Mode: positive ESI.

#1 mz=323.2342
98.985; I=100 <H4O4P+>
271.081; I=23
113.132; I=13 <C8H17+>
262.077; I=11
116.995; I=10
280.079; I=7
289.087; I=4
272.085; I=3
ID: [M+H]+ of C16H35O4P; best candidate, uncertain: Bis(2-ethylhexyl) phosphate, CCCCC(CC)COP(=O)(O)OCC(CC)CCCC. Eluted at 466 s.
Ranked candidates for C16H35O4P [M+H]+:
0.58 Bis(2-ethylhexyl) phosphate, CCCCC(CC)COP(=O)(O)OCC(CC)CCCC
0.42 something else

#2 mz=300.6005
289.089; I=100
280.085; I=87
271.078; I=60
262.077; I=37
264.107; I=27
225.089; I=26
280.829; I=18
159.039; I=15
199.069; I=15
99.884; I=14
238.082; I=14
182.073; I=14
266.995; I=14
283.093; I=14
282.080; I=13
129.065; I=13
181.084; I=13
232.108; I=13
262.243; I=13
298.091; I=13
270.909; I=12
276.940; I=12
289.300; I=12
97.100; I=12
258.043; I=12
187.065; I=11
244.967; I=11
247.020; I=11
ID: Small ions: 97.100 C7H13+. No formula scored well. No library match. Eluted at 469 s.

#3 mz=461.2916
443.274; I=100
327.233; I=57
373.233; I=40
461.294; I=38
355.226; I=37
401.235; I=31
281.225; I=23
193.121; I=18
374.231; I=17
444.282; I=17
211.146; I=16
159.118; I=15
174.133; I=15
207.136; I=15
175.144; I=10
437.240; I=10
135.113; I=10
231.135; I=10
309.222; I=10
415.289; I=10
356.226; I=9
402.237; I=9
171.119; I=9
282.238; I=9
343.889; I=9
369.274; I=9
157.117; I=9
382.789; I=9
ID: Ion formula probably C27H41O6+. A better scan would help confirm this. Eluted at 469 s.

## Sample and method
Organism or sample type: Citrus sinensis
Acquired on: maXis 4G
Preparation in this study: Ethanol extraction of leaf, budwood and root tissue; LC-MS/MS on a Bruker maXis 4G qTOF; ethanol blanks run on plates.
Extract: ethanol
Dataset: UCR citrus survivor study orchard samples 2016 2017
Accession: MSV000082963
